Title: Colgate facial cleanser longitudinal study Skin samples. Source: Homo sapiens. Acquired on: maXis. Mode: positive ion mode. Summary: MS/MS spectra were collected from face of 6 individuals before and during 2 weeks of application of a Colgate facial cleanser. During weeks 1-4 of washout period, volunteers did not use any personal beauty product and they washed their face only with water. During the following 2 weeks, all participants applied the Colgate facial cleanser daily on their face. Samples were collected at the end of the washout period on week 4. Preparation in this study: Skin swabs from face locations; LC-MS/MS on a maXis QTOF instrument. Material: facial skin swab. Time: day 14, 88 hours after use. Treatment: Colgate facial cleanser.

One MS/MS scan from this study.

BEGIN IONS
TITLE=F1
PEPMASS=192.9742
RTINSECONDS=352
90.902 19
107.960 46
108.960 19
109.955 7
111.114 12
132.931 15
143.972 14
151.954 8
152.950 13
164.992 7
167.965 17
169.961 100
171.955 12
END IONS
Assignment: Likely inorganic or metal-containing ion. Confidence 0.80.
